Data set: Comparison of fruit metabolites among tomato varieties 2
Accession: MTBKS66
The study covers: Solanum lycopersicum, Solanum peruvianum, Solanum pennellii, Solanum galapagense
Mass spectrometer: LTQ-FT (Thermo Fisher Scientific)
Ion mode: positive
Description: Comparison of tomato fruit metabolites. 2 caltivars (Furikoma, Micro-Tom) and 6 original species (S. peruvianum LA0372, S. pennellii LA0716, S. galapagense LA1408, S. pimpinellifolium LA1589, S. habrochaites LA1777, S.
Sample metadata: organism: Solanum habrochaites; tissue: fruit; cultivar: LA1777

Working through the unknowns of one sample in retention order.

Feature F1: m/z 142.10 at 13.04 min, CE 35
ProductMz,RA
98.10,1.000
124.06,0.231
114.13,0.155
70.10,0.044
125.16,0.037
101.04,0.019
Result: Tentative composition C6H12N3O+. A better scan would help confirm this.

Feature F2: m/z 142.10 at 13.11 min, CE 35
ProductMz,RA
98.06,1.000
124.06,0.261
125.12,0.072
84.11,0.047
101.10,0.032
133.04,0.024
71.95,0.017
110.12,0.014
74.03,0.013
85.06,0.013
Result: Tentative composition C6H12N3O+. A better scan would help confirm this.

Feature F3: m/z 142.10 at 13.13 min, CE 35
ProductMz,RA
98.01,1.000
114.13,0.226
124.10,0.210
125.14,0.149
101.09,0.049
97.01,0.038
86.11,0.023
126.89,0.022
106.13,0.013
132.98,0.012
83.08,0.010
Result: Tentative composition C6H12N3O+. A better scan would help confirm this.

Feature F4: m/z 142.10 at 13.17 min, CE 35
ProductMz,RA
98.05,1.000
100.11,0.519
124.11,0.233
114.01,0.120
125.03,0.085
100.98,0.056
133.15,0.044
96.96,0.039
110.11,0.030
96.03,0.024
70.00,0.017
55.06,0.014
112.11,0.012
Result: Tentative composition C6H12N3O+. A better scan would help confirm this.

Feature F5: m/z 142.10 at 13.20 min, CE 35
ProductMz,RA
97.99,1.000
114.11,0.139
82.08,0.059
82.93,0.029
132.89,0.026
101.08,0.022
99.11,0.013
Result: Tentative composition C6H12N3O+. A better scan would help confirm this.

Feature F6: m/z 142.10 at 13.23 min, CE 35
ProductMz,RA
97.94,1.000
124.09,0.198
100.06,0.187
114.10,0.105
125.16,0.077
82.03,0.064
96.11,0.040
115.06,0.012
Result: Tentative composition C6H12N3O+. A better scan would help confirm this.

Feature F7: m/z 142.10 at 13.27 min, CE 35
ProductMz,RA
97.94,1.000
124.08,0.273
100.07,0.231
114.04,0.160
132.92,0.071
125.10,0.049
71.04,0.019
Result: Ion formula C6H12N3O+; adduct and structure open. A better scan would help confirm this.

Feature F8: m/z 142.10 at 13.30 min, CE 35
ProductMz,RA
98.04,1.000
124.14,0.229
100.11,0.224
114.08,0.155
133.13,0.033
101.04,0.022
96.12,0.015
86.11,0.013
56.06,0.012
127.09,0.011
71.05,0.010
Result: Tentative composition C6H12N3O+. A better scan would help confirm this.

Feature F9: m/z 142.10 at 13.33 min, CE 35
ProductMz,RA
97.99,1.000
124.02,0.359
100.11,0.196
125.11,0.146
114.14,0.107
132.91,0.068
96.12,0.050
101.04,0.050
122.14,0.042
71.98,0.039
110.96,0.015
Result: Ion formula C6H12N3O+; adduct and structure open. A better scan would help confirm this.

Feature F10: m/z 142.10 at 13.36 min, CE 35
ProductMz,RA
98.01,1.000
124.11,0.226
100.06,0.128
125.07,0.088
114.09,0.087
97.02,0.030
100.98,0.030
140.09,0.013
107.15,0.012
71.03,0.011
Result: Tentative composition C6H12N3O+. A better scan would help confirm this.

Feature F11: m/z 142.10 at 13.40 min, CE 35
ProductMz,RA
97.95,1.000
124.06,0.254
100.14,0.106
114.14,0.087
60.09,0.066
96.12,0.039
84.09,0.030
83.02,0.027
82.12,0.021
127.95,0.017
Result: Tentative composition C6H12N3O+. A better scan would help confirm this.

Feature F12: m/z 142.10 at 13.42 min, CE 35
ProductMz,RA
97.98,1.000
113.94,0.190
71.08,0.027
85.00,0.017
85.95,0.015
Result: Tentative composition C6H12N3O+. A better scan would help confirm this.

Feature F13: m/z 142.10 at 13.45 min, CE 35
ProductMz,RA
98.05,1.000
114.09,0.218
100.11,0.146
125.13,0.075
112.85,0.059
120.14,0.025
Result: Tentative composition C6H12N3O+. A better scan would help confirm this.

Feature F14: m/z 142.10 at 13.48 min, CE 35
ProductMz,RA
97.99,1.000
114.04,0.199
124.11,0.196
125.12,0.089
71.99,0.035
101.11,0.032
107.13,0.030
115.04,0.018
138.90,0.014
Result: Tentative composition C6H12N3O+. A better scan would help confirm this.

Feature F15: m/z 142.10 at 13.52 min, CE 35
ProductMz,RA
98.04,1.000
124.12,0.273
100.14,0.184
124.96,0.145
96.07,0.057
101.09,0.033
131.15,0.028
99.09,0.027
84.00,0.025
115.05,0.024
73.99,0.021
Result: Tentative composition C6H12N3O+. A better scan would help confirm this.
